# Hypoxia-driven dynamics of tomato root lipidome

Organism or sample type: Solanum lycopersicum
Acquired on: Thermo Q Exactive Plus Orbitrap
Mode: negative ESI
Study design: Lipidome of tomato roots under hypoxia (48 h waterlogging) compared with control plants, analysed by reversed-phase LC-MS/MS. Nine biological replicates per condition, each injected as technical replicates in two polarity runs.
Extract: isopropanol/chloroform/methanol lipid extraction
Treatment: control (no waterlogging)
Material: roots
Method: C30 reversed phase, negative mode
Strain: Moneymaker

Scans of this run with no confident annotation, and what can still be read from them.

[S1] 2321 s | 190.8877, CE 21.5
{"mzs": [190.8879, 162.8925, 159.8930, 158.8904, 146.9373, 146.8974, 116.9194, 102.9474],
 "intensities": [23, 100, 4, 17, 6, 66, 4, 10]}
Reads as inorganic or metal-containing ion.

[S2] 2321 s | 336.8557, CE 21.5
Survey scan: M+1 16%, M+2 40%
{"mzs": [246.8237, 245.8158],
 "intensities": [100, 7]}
Reads as inorganic or metal-containing ion. This scan alone may not settle the call.

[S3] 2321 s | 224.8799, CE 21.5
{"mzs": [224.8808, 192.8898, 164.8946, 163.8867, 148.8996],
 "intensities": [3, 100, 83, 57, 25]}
Reads as inorganic or metal-containing ion.

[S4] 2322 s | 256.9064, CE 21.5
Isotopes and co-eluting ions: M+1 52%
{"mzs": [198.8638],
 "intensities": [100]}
Reads as inorganic or metal-containing ion. This scan alone may not settle the call.

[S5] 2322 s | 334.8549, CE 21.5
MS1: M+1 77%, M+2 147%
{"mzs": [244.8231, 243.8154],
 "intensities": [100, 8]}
Reads as inorganic or metal-containing ion. This scan alone may not settle the call.

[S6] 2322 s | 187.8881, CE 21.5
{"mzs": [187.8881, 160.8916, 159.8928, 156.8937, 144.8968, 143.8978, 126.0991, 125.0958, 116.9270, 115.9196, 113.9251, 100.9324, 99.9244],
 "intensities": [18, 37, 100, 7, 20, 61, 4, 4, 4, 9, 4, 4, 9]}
Reads as inorganic or metal-containing ion.

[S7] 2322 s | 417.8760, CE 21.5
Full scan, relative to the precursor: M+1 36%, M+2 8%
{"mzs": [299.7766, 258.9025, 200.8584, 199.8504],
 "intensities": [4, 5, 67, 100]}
Reads as inorganic or metal-containing ion.

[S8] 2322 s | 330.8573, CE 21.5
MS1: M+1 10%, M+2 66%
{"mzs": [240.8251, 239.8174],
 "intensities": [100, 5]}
Reads as inorganic or metal-containing ion. This scan alone may not settle the call.
